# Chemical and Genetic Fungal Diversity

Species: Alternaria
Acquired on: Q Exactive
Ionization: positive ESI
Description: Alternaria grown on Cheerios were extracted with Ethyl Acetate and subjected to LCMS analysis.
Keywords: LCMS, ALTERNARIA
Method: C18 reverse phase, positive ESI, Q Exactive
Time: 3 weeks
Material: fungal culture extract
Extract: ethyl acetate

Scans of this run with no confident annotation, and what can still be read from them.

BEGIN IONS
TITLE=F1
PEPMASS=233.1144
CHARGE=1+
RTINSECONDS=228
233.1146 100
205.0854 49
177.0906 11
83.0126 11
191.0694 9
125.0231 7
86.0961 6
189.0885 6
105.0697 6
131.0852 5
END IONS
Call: Fragments with one fitting formula: 125.0231 C6H5O3+, 105.0697 C8H9+, 86.0961 C5H12N+, 83.0126 C4H3O2+.

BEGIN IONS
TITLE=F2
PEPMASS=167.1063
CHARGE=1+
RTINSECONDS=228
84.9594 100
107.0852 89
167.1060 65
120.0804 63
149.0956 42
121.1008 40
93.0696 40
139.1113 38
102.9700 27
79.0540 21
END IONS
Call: Precursor loses H2O to 149.0956, CO to 139.1113, CH2O2 to 121.1008, C2H4O2 to 107.0852. Fragments with one fitting formula: 149.0956 C10H13O+, 139.1113 C9H15O+, 121.1008 C9H13+, 120.0804 C8H10N+, 107.0852 C8H11+, 93.0696 C7H9+, 79.0540 C6H7+. Often a marker: 120.0804 (phenylalanine immonium); isomers are possible.

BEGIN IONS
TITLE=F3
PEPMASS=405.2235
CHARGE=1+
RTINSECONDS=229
405.2235 100 precursor
247.1661 43 C14H24NaO2+
387.2132 6 C21H32NaO5+ (loss of H2O)
163.0360 4 C7H8NaO3+
248.1696 4
359.2184 1
265.1768 1
END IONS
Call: Ion C21H34NaO6+, likely [M+Na]+ of C21H34O6; structure open.
Possible structures for C21H34O6 [M+Na]+ (probability): BCA 6, CC(CCC(O)C(C)(C)O)C1=CCC(C)(O)C1CC1=C(O)C(O)CCC1=O (0.10) | Bicycloalternarene B, CC(=CCCC(C)(O)C1CC2=C(CCC(O)C2=O)O1)CCC(O)C(C)(C)O (0.05) | Bicycloalternarene A, CC(C)=CCCC(C)(O)C(O)CCC(C)(O)C1CC2=C(CCC(O)C2=O)O1 (0.04) | none of these (0.81)

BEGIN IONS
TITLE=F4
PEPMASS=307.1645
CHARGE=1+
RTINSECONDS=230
120.0804 100 C8H10N+
114.0910 90 C6H12NO+
166.0858 86 C9H12NO2+
72.0806 45 C4H10N+
142.0858 24 C7H12NO2+
123.0800 6 C8H11O+
263.0906 5
159.0648 5 C7H11O4+
121.0838 4
290.0832 4
END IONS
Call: [M+H]+ of C16H22N2O4; a weak lead is Acetyl-valyl-phenylalanine, CC(=O)NC(C(=O)NC(Cc1ccccc1)C(=O)O)C(C)C or something close to it.
Possible structures for C16H22N2O4 [M+H]+ (probability): Acetyl-valyl-phenylalanine, CC(=O)NC(C(=O)NC(Cc1ccccc1)C(=O)O)C(C)C (0.55) | none of these (0.45)

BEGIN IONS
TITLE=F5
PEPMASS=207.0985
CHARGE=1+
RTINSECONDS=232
177.0878 100 C9H14NaO2+ (loss of CH2O)
84.9594 13
165.1270 7
207.0993 7 precursor
69.0446 7
143.9964 7
149.0957 6 C10H13O+ (loss of H3NaO2)
108.0441 6
120.0805 5
96.0554 4
END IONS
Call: Tentative composition C10H16NaO3+. This scan alone may not settle the call.

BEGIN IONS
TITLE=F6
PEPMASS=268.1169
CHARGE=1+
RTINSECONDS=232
150.0909 100 C9H12NO+
177.0878 79
163.0722 73
226.1067 54 C11H16NO4+ (loss of C2H2O)
268.1175 49 precursor
138.0546 38 C7H8NO2+
190.0858 28 C11H12NO2+ (loss of C2H6O3)
207.0988 18
208.0960 13 C11H14NO3+ (loss of C2H4O2)
180.1013 13 C10H14NO2+ (loss of C3H4O3)
END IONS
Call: Ion C13H18NO5+, likely [M+H]+ of C13H17NO5; structure open. This scan alone may not settle the call.
Possible structures for C13H17NO5 [M+H]+ (probability): CC(=O)OCc1ccc(C=O)n1CCCCC(=O)O (in silico) (0.08) | CC(=O)OCC(=O)c1cccn1CC(C)OC(C)=O (0.03) | none of these (0.89)

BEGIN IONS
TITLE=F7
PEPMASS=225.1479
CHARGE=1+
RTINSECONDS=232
163.0722 100
207.1373 62 C13H19O2+ (loss of H2O)
113.0593 50 C6H9O2+
225.1462 48 precursor
183.1012 44 C10H15O3+ (loss of C3H6)
165.0903 37 C10H13O2+ (loss of C3H8O)
93.0696 37 C7H9+
184.0954 36
169.1217 35 C10H17O2+ (loss of C3H4O)
151.1113 26 C10H15O+ (loss of C3H6O2)
END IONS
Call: Ion C13H21O3+, likely [M+H]+ of C13H20O3; structure open.

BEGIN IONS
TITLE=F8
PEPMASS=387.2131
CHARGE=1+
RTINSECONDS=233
387.2126 100 precursor
247.1660 56 C14H24NaO2+
217.0488 7
248.1694 5
216.0410 3
57.0336 2
313.0696 2
163.0360 2
245.0438 1
END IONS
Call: Tentative composition C21H32NaO5+. This scan alone may not settle the call.

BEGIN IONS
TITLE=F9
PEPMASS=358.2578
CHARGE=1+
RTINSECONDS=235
102.0911 100 C5H12NO+
358.2577 49 precursor
123.1165 17 C9H15+
177.0879 9
62.0601 6 C2H8NO+
81.0697 6 C6H9+
101.0231 5 C4H5O3+
128.1066 5 C7H14NO+
207.0984 4
103.0943 3
END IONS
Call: Tentative composition C19H36NO5+.
Possible structures for C19H35NO5 [M+H]+ (probability): CCCCOC(=O)CCC(=O)OC1CC(C)(C)N(CCO)C(C)(C)C1 (in silico) (0.12) | none of these (0.88)

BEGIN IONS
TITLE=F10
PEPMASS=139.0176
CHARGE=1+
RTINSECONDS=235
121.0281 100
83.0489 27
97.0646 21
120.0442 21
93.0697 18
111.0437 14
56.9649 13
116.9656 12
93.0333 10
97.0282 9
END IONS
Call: Likely calcium adduct ion: CaC4H7N2O+. This scan alone may not settle the call.

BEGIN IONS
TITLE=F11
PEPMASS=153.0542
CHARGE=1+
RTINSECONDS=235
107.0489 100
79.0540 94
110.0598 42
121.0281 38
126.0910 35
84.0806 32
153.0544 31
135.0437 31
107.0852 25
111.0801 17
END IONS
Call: Precursor loses H2O to 135.0437, CH4O to 121.0281, CH2O2 to 107.0489, C2H2O3 to 79.0540. Fragments with one fitting formula: 107.0489 C7H7O+, 79.0540 C6H7+.

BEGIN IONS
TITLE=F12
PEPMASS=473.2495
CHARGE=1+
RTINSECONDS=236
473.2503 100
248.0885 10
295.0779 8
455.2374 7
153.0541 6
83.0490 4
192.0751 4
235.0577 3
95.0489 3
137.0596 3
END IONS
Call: Fragments with one fitting formula: 153.0541 C8H9O3+, 137.0596 C8H9O2+, 95.0489 C6H7O+, 83.0490 C5H7O+.

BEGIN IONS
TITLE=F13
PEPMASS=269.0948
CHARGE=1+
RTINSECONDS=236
223.0894 100 C11H15N2OS+ (loss of CH2O2)
251.0843 91 C12H15N2O2S+ (loss of H2O)
177.0879 72
163.0723 68
169.0426 33 C7H9N2OS+
82.0649 24 C5H8N+
95.0853 24 C7H11+
207.0986 14
150.0908 10 C9H12NO+
251.1630 9
END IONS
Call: Ion C12H17N2O3S+, likely [M+H]+ of C12H16N2O3S; structure open.

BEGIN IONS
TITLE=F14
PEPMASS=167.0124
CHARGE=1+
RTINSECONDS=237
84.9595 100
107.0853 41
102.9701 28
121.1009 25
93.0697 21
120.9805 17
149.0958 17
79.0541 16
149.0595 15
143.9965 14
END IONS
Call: Likely calcium adduct ion: CaC5H7N2O2+. This scan alone may not settle the call.

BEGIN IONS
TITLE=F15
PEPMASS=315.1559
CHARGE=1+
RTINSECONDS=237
163.0722 100 C8H12NaO2+
177.0879 44 C9H14NaO2+
315.1559 41 precursor
207.0984 18 C10H16NaO3+
239.1245 16 C11H20NaO4+ (loss of C6H4)
209.1140 8 C10H18NaO3+
123.0801 4
164.0766 3
253.1401 2
END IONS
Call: Tentative composition C17H24NaO4+. This ion alone may not settle the call.

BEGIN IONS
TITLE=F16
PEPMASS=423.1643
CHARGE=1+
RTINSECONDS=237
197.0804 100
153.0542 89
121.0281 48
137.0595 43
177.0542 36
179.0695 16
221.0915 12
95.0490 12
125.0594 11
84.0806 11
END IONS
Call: Fragments with one fitting formula: 153.0542 C8H9O3+, 137.0595 C8H9O2+, 125.0594 C7H9O2+, 95.0490 C6H7O+, 84.0806 C5H10N+.

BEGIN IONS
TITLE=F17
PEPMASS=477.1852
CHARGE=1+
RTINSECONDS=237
107.0489 100 C7H7O+
127.0499 58
97.0282 33 C5H5O2+
85.0646 20 C5H9O+
267.0858 19 C13H15O6+
459.2791 15
153.0544 14 C8H9O3+
311.1987 13 C21H27O2+
441.2632 12
113.0593 11 C6H9O2+
END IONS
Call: Tentative composition C26H30NaO7+. This ion alone may not settle the call.

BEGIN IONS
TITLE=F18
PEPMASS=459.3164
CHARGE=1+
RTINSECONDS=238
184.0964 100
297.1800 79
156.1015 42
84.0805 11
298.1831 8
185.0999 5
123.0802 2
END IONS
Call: Candidate ion formulas, none certain: C22H43N4O6+, score 0.71. If right, neutral C22H42N4O6, [M+H]+. Assuming C22H43N4O6+: main product ions: 297.1800 C15H25N2O4+, 184.0964 C9H14NO3+, 156.1015 C8H14NO2+, 84.0805 C5H10N+.

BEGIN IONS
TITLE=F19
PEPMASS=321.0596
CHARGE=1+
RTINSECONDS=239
231.0645 100 C13H11O4+ (loss of C2H2O4)
321.0595 42 precursor
277.0699 41 C14H13O6+ (loss of CO2)
165.0542 38 C9H9O3+
303.0492 35 C15H11O7+ (loss of H2O)
250.1430 21
182.0807 18
136.0754 15
303.1588 11
257.0450 11
END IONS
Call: [M+H]+ of C15H12O8; a weak lead is alternarian acid, COc1cc(O)c(C(=O)O)c(-c2c(C)cc(C(=O)O)oc2=O)c1 or something close to it.
Possible structures for C15H12O8 [M+H]+ (probability): alternarian acid, COc1cc(O)c(C(=O)O)c(-c2c(C)cc(C(=O)O)oc2=O)c1 (0.09) | Alternatain B, COc1cc(O)c(C(=O)O)c(-c2cc(=O)oc(C(=O)O)c2C)c1 (0.05) | none of these (0.86)

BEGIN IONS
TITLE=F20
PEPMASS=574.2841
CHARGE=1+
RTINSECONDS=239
216.1225 100 C10H18NO4+
159.0648 99 C7H11O4+
360.1641 66 C16H26NO8+
123.1165 44 C9H15+
574.2842 35 precursor
99.0438 17 C5H7O2+
81.0697 15 C6H9+
115.0387 15 C5H7O3+
84.0806 15 C5H10N+
102.0912 11 C5H12NO+
END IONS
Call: Tentative composition C27H44NO12+.

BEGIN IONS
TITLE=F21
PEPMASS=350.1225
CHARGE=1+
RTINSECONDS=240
194.0444 100 C9H8NO4+
148.0389 68 C8H6NO2+
97.0646 49 C6H9O+
163.0726 24
121.0645 20 C8H9O+
139.0751 19 C8H11O2+
95.0489 15 C6H7O+
176.0340 13 C9H6NO3+
99.0438 12 C5H7O2+
146.0595 10 C9H8NO+
END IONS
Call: Ion C17H20NO7+, likely [M+H]+ of C17H19NO7; structure open. This scan alone may not settle the call.

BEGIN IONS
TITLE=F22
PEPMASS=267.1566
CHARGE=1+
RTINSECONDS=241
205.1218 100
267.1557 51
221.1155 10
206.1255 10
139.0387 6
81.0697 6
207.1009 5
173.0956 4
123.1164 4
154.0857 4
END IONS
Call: Ion formula C13H24NaO4+; adduct and structure open. This ion alone may not settle the call.

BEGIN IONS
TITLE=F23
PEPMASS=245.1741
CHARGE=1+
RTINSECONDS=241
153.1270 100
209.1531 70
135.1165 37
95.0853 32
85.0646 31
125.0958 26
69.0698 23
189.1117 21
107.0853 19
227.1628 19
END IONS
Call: Precursor loses H2O to 227.1628, 2 H2O to 209.1531, C4H8 to 189.1117. Fragments with one fitting formula: 153.1270 C10H17O+, 125.0958 C8H13O+, 95.0853 C7H11+, 85.0646 C5H9O+, 69.0698 C5H9+.

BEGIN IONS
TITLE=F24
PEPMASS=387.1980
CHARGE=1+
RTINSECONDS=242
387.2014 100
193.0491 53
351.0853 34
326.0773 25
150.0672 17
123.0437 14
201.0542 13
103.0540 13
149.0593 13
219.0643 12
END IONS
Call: Fragments with one fitting formula: 123.0437 C7H7O2+, 103.0540 C8H7+.

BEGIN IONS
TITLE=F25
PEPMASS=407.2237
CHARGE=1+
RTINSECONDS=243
207.0984 100 C8H11N6O+
177.0879 96 C7H9N6+
163.0722 42 C6H7N6+
283.1505 29
269.1350 26
239.1244 14
253.1402 12
301.1612 6 C11H21N6O4+
208.1017 5
178.0921 4
END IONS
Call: Ion C15H31N6O7+, likely [M+H]+ of C15H30N6O7; structure open.
Possible structures for C15H30N6O7 [M+H]+ (probability): COCOCN(COC)c1nc(N(CO)COC)nc(N(COC)COC)n1 (0.49) | none of these (0.51)

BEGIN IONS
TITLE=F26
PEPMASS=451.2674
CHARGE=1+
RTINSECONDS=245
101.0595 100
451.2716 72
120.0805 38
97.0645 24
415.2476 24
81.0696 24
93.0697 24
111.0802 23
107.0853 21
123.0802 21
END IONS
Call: Precursor loses 2 H2O to 415.2476. Fragments with one fitting formula: 123.0802 C8H11O+, 120.0805 C8H10N+, 111.0802 C7H11O+, 107.0853 C8H11+, 101.0595 C5H9O2+, 97.0645 C6H9O+, 93.0697 C7H9+, 81.0696 C6H9+. Often a marker: 120.0805 (phenylalanine immonium); isomers are possible.

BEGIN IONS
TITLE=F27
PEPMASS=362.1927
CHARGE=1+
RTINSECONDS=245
362.1934 100 precursor
163.0723 47 C8H12NaO2+
207.0985 40 C10H16NaO3+
177.0880 36 C9H14NaO2+
269.1348 15 C12H22NaO5+ (loss of C6H7N)
318.2031 9 C17H29NNaO3+ (loss of CO2)
239.1243 8 C11H20NaO4+
225.1089 7 C10H18NaO4+
81.0698 5 C6H9+
95.0490 5 C6H7O+
END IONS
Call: Tentative composition C18H29NNaO5+. This ion alone may not settle the call.

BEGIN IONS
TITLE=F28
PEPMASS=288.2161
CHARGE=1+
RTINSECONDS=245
86.0962 100 C5H12N+
128.1067 71 C7H14NO+
132.1016 34 C6H14NO2+
271.0594 34
169.1218 26 C10H17O2+
113.0594 23 C6H9O2+
225.1474 17 C13H21O3+ (loss of C2H9NO)
156.1015 17 C8H14NO2+
93.0697 11 C7H9+
133.1003 10 C10H13+
END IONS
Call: Tentative composition C15H30NO4+.

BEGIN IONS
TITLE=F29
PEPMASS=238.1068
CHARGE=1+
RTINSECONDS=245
138.0546 100 C7H8NO2+
238.1067 58 precursor
198.1119 24
178.0857 14 C10H12NO2+ (loss of C2H4O2)
101.0595 13 C5H9O2+
150.0909 12 C9H12NO+ (loss of C3H4O3)
55.0544 9 C4H7+
197.0804 7 C10H13O4+ (loss of C2H3N)
83.0489 6 C5H7O+
139.0580 4
END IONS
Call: Ion C12H16NO4+, likely [M]+ of C12H16NO4; structure open.
Possible structures for C12H16NO4 [M]+ (probability): COC(=O)c1ccc[n+](CCCCC(=O)O)c1 (in silico) (0.12) | none of these (0.88)

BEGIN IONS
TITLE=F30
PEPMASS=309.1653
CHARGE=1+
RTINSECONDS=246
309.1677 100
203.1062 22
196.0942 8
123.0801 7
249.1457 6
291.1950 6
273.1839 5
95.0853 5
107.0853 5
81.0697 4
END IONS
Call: Fragments with one fitting formula: 123.0801 C8H11O+, 107.0853 C8H11+, 95.0853 C7H11+, 81.0697 C6H9+.

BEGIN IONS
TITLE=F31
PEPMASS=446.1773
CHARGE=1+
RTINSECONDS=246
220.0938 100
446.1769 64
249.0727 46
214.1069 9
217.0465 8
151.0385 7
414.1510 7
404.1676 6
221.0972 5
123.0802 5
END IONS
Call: Candidate ion formulas, none certain: C21H29NNaO8+, score 0.19. Fragments with one fitting formula: 123.0802 C8H11O+.

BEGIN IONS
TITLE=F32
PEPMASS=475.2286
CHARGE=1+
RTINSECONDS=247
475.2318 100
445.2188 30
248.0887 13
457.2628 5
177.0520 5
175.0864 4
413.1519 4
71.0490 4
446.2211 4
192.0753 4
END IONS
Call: Precursor loses CH2O to 445.2188. Fragments with one fitting formula: 71.0490 C4H7O+.

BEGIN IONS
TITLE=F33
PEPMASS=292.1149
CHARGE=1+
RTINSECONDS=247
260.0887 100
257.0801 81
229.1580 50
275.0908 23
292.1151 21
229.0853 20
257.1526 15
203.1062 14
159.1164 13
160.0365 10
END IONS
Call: Ion C13H19NNaO5+, likely [M+Na]+ of C13H19NO5; structure open.

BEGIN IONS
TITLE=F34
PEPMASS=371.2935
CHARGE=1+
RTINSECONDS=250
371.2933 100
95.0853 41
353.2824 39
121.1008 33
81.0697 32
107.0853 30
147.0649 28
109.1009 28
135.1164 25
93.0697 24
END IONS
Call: Precursor loses H2O to 353.2824. Fragments with one fitting formula: 147.0649 C6H11O4+, 135.1164 C10H15+, 121.1008 C9H13+, 109.1009 C8H13+, 107.0853 C8H11+, 95.0853 C7H11+, 93.0697 C7H9+, 81.0697 C6H9+.
